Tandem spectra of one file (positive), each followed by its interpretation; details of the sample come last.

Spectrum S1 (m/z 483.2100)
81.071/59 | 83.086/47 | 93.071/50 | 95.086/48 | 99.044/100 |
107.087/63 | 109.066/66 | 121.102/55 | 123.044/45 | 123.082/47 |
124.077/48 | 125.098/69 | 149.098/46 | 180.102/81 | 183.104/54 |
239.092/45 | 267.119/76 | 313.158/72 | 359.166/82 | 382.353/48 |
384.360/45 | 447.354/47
Small ions: 109.066 C7H9O+, 107.087 C8H11+, 95.086 C7H11+, 93.071 C7H9+, 83.086 C6H11+, 81.071 C6H9+. No confident formula. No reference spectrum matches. Retention 3.6 min.

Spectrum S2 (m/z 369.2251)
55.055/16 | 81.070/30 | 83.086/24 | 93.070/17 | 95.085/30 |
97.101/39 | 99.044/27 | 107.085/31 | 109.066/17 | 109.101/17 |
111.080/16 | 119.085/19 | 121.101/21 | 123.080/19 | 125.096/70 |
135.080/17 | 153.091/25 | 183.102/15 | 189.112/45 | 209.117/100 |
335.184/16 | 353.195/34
Small ions: 121.101 C9H13+, 119.085 C9H11+, 109.101 C8H13+, 107.085 C8H11+, 97.101 C7H13+, 95.085 C7H11+, 93.070 C7H9+, 83.086 C6H11+, 81.070 C6H9+, 55.055 C4H7+. Tentative formulas, best first: C20H33O6+, score 0.38. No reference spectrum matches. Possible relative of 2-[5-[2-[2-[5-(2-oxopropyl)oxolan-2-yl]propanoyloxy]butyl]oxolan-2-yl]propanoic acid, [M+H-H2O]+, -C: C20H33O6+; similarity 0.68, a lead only. Retention 3.7 min.

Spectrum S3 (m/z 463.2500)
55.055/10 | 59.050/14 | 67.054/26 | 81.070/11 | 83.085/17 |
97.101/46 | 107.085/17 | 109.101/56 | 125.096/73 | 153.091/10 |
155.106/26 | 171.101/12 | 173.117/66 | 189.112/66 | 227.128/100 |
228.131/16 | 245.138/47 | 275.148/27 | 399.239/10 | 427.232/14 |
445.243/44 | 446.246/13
Small ions: 109.101 C8H13+, 107.085 C8H11+, 97.101 C7H13+, 83.085 C6H11+, 81.070 C6H9+, 67.054 C5H7+, 59.050 C3H7O+, 55.055 C4H7+. Tentative formulas, best first: C20H40NaO10+, score 0.35; C26H39O5S+, score 0.34. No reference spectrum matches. Retention 3.7 min.

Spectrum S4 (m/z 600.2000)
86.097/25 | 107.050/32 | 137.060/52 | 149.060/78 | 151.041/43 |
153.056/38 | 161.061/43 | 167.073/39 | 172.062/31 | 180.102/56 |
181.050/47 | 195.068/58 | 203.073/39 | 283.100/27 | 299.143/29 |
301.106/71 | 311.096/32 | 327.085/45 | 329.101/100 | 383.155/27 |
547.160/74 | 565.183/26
Small ions: 86.097 C5H12N+. Commonly read as 86.097 (leucine or isoleucine immonium), though other structures fit. No confident formula. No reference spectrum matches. Retention 3.3 min.

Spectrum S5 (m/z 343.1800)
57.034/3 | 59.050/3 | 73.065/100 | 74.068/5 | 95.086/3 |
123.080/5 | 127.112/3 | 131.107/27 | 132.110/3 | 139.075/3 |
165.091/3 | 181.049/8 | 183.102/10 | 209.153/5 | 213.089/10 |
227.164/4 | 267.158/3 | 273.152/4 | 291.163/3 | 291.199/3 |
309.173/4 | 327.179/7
Tentative formulas, best first: C15H27N4O3S+, score 0.10. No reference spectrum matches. Retention 3.3 min.

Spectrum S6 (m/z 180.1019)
56.965/17 | 79.055/2 [C6H7+ (loss of C4H7NO2)] | 85.028/3 [C4H5O2+ (loss of C6H9N)] | 93.070/3 [C7H9+ (loss of C3H5NO2)] | 95.049/2 [C6H7O+ (loss of C4H7NO)] |
97.991/8 | 107.086/2 [C8H11+ (loss of C2H3NO2)] | 111.968/2 | 116.002/7 | 116.972/4 |
120.081/12 [C8H10N+ (loss of C2H4O2)] | 121.065/2 [C8H9O+ (loss of C2H5NO)] | 121.089/5 [C8H11N+•] | 121.101/3 [C9H13+ (loss of CHNO2)] | 123.080/3 [C8H11O+ (loss of C2H3NO)] |
134.098/2 | 135.081/3 [C9H11O+ (loss of CH3NO)] | 135.117/2 | 139.990/2 | 162.091/6 [C10H12NO+ (loss of H2O)] |
163.114/2 | 180.102/100 [C10H14NO2+ precursor]
Ion C10H14NO2+, likely [M+H]+ of C10H13NO2; structure open. (p = 0.84). Retention 3.3 min.

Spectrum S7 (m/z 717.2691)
55.055/13 [C4H7+] | 79.054/36 [C6H7+] | 81.034/53 [C5H5O+] | 81.070/22 [C6H9+] | 83.049/33 [C5H7O+] |
91.054/20 [C7H7+] | 93.070/22 [C7H9+] | 95.049/29 [C6H7O+] | 95.086/17 [C7H11+] | 97.066/14 [C6H9O+] |
105.070/21 [C8H9+] | 107.050/19 [C7H7O+] | 109.066/15 [C7H9O+] | 123.082/13 | 125.061/12 |
131.087/18 | 137.060/31 [C8H9O2+] | 167.072/18 | 180.102/21 | 181.049/100 [C9H9O4+] |
447.355/17 | 717.271/39 [C34H46NaO15+ precursor]
Ion formula probably C34H46NaO15+. Another ion of the same compound would help confirm this. (p = 0.61). Retention 3.3 min.

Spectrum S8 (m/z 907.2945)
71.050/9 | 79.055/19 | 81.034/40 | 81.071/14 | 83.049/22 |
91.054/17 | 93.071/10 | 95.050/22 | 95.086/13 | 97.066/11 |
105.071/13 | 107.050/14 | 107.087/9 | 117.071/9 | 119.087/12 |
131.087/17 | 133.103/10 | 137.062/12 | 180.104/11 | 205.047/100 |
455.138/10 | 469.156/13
Small ions: 117.071 C9H9+, 107.087 C8H11+, 107.050 C7H7O+, 97.066 C6H9O+, 95.086 C7H11+, 95.050 C6H7O+, 93.071 C7H9+, 91.054 C7H7+, 81.071 C6H9+, 79.055 C6H7+, 71.050 C4H7O+. Commonly read as 91.054 (benzyl or tropylium), though other structures fit. No confident formula. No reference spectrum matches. Retention 3.5 min.

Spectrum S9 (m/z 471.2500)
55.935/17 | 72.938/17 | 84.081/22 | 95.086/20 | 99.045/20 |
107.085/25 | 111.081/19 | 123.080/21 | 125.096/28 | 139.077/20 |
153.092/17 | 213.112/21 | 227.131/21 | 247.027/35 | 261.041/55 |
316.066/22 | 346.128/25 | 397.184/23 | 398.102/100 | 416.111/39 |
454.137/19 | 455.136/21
Small ions: 111.081 C7H11O+, 107.085 C8H11+, 99.045 C5H7O2+, 95.086 C7H11+, 84.081 C5H10N+. Commonly read as 84.081 (lysine or pipecolate immonium), though other structures fit. No confident formula. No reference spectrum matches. Retention 3.7 min.

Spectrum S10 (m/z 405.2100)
69.070/25 [C5H9+] | 79.054/10 [C6H7+] | 83.086/36 [C6H11+] | 97.065/15 [C6H9O+] | 97.101/33 [C7H13+] |
107.086/13 [C8H11+] | 111.080/21 [C7H11O+] | 125.060/14 [C7H9O2+] | 125.096/56 | 143.070/68 [C7H11O3+] |
161.081/16 [C7H13O4+] | 175.096/23 [C8H15O4+] | 189.112/46 [C9H17O4+] | 199.097/38 [C10H15O4+] | 213.112/36 [C11H17O4+ (loss of C8H16O5)] |
217.106/27 [C10H17O5+ (loss of C9H16O4)] | 227.127/100 [C12H19O4+ (loss of C7H14O5)] | 228.131/17 | 231.122/15 [C11H19O5+ (loss of C8H14O4)] | 245.138/34 [C12H21O5+ (loss of C7H12O4)] |
387.201/60 [C19H31O8+ (loss of H2O)] | 388.204/17
Ion formula probably C19H33O9+. Retention 3.5 min.

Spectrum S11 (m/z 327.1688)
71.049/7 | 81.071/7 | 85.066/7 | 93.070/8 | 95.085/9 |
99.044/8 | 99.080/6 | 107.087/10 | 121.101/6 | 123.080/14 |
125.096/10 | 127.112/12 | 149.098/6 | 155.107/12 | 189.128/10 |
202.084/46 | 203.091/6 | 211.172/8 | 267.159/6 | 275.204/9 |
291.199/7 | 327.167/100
Small ions: 121.101 C9H13+, 95.085 C7H11+, 93.070 C7H9+, 85.066 C5H9O+, 81.071 C6H9+. No confident formula. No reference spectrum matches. Retention 3.3 min.

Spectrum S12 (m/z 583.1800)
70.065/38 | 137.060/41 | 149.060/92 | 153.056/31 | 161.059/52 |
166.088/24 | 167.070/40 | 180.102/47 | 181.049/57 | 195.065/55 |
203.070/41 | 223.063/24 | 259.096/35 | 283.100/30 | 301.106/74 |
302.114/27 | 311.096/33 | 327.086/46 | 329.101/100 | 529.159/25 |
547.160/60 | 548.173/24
Mass differences fit 2 H2O to 547.160. Small ions: 70.065 C4H8N+. Commonly read as 70.065 (proline immonium), though other structures fit. No confident formula. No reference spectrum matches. Retention 3.3 min.

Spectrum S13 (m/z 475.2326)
81.034/35 [C5H5O+] | 81.070/35 [C6H9+] | 83.085/31 [C6H11+] | 93.070/41 [C7H9+] | 95.049/92 [C6H7O+] |
97.101/79 [C7H13+] | 107.085/51 [C8H11+] | 119.085/37 [C9H11+] | 121.101/85 [C9H13+] | 123.080/32 [C8H11O+] |
125.096/100 | 131.085/30 [C10H11+] | 149.096/63 [C10H13O+] | 167.109/47 | 177.091/30 [C11H13O2+] |
185.099/72 | 189.112/64 [C9H17O4+] | 199.112/38 [C14H15O+] | 227.131/43 | 245.120/34 |
397.201/48 [C24H29O5+ (loss of C2H6O3)] | 447.348/32
Ion C26H35O8+, likely [M+H]+ of C26H34O8; structure open. A better scan would help confirm this. (p = 0.79). Retention 3.5 min.

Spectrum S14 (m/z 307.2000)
55.055/4 | 81.070/3 | 83.049/6 [C5H7O+] | 83.086/6 [C6H11+] | 95.085/4 |
99.044/4 [C5H7O2+] | 107.085/3 | 109.065/3 | 122.096/33 [C8H12N+ (loss of C9H15NO3)] | 123.080/4 [C8H11O+ (loss of C9H16N2O2)] |
125.096/3 | 126.091/9 [C7H12NO+ (loss of C10H15NO2)] | 127.039/4 | 149.096/3 | 163.111/3 |
164.107/11 [C10H14NO+ (loss of C7H13NO2)] | 182.118/100 [C10H16NO2+ (loss of C7H11NO)] | 183.121/14 | 247.180/17 [C15H23N2O+ (loss of C2H4O2)] | 248.183/4 |
291.199/4 | 307.203/9 [C17H27N2O3+ precursor]
Ion formula probably C17H27N2O3+. (p = 0.51). Retention 3.4 min.

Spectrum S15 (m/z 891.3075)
79.054/10 [C6H7+] | 81.034/18 [C5H5O+] | 81.071/5 [C6H9+] | 83.049/8 [C5H7O+] | 91.055/7 [C7H7+] |
93.071/5 [C7H9+] | 95.049/8 [C6H7O+] | 97.066/4 | 105.070/8 [C8H9+] | 107.050/5 [C7H7O+] |
107.087/4 | 109.066/4 | 117.071/3 | 119.087/4 | 129.071/4 |
131.087/5 | 137.061/5 | 167.072/4 | 205.047/100 [C9H10NaO4+] | 206.051/11 |
439.143/4 | 453.159/4
Ion C44H52NaO18+, likely [M+Na]+ of C44H52O18; structure open. A better scan would help confirm this. (p = 0.75). Retention 3.7 min.
Ranked candidates for C44H52O18 [M+Na]+: COc1cc(C(=O)C(CO)Oc2c(OC)cc(C3OCC4C(c5cc(OC)c(OC(CO)C(O)c6cc(OC)c(O)c(OC)c6)c(OC)c5)OCC34)cc2OC)cc(OC)c1O (in silico): 0.10; COc1cc(C(=O)C(CO)Oc2c(OC)cc(C(O)C(CO)Oc3c(OC)cc(C4OCC5C(c6cc(OC)c(O)c(OC)c6)OCC45)cc3OC)cc2OC)cc(OC)c1O (in silico): 0.03; none of these: 0.87

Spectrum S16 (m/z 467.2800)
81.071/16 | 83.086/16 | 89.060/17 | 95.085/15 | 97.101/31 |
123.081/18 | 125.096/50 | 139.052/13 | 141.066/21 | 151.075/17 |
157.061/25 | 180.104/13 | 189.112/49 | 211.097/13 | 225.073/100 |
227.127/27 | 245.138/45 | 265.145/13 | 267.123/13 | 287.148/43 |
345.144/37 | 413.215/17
Small ions: 97.101 C7H13+, 95.085 C7H11+, 89.060 C4H9O2+, 83.086 C6H11+, 81.071 C6H9+. Commonly read as 89.060 (polyethylene glycol unit), though other structures fit. No confident formula. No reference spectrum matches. Retention 3.3 min.

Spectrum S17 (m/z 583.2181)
81.071/19 [C6H9+] | 95.086/23 [C7H11+] | 105.033/26 [C7H5O+] | 107.049/82 [C7H7O+] | 109.102/23 [C8H13+] |
124.077/15 | 133.066/22 | 137.060/61 [C8H9O2+] | 151.039/39 [C8H7O3+] | 155.072/17 |
161.061/20 | 167.070/63 [C9H11O3+] | 180.102/100 | 181.052/32 | 187.114/21 |
191.070/49 [C11H11O3+] | 205.088/13 | 237.185/34 [C15H25O2+] | 265.184/15 | 283.192/14 |
303.170/34 | 447.354/17
Ion C31H35O11+, likely [M+H]+ of C31H34O11; structure open. A better scan would help confirm this. (p = 0.82). Retention 3.7 min.

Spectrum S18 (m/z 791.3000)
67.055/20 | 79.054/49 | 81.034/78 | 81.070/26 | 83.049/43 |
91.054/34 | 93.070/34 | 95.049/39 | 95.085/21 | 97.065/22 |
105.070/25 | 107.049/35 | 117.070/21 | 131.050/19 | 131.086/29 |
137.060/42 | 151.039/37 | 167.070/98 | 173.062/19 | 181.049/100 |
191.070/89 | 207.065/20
Small ions: 131.086 C10H11+, 117.070 C9H9+, 105.070 C8H9+, 95.085 C7H11+, 93.070 C7H9+, 91.054 C7H7+, 81.070 C6H9+, 79.054 C6H7+, 67.055 C5H7+. Commonly read as 91.054 (benzyl or tropylium), though other structures fit. No confident formula. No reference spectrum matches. Retention 3.7 min.

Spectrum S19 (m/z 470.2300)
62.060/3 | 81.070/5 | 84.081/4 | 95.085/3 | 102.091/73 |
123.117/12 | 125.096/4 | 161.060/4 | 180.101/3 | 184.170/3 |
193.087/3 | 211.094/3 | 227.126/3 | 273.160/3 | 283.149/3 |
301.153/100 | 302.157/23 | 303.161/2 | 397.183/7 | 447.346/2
Small ions: 123.117 C9H15+, 81.070 C6H9+. No confident formula. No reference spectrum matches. Retention 3.6 min.

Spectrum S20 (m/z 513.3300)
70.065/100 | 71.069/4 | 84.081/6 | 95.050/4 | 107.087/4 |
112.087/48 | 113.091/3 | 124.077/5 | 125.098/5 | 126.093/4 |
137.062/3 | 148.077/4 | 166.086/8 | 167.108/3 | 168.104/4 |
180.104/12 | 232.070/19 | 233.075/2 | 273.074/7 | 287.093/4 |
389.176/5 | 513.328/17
Small ions: 84.081 C5H10N+, 70.065 C4H8N+. Commonly read as 70.065 (proline immonium), though other structures fit. No confident formula. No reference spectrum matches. Retention 3.2 min.

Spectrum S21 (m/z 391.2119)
57.070/8 [C4H9+] | 59.050/7 [C3H7O+] | 71.086/10 [C5H11+] | 81.070/4 [C6H9+] | 83.086/3 [C6H11+] |
95.085/4 [C7H11+] | 99.044/5 [C5H7O2+] | 107.085/4 [C8H11+] | 109.065/4 [C7H9O+] | 109.101/3 [C8H13+] |
111.080/3 [C7H11O+] | 125.096/6 | 137.060/3 [C8H9O2+] | 149.023/70 [C8H5O3+] | 150.029/8 |
151.077/3 | 153.092/3 [C9H13O2+] | 167.034/8 [C8H7O4+] | 167.072/9 | 251.125/11 [C12H20NaO4+ (loss of C8H12O2)] |
373.198/9 [C20H30NaO5+ (loss of H2O)] | 391.210/100 [C20H32NaO6+ precursor]
Ion formula probably C20H32NaO6+. A better scan would help confirm this. (p = 0.68). Retention 3.2 min.

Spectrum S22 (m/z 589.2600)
81.034/15 [C5H5O+] | 85.028/35 [C4H5O2+] | 99.044/21 [C5H7O2+] | 103.039/31 [C4H7O3+] | 107.049/100 [C7H7O+] |
107.087/13 [C8H11+] | 109.029/20 [C6H5O2+] | 125.097/13 | 127.039/80 [C6H7O3+] | 133.066/15 |
135.082/10 | 143.108/14 | 145.051/21 | 147.082/13 | 155.072/11 |
173.061/10 | 180.104/20 | 181.052/13 | 187.114/14 | 189.130/16 |
343.165/52 | 447.352/18
Ion formula probably C31H41O11+. A better scan would help confirm this. (p = 0.84). Retention 3.4 min.

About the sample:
Organism or sample type: Homo sapiens
Instrument: Q Exactive
Preparation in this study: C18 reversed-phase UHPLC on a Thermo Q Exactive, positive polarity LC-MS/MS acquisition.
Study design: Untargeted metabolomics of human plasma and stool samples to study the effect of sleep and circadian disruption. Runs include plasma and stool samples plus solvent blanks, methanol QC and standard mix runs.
Method: C18 RP-UHPLC, positive mode, Q Exactive
Material: feces
Title: ONR HumanStudy
MassIVE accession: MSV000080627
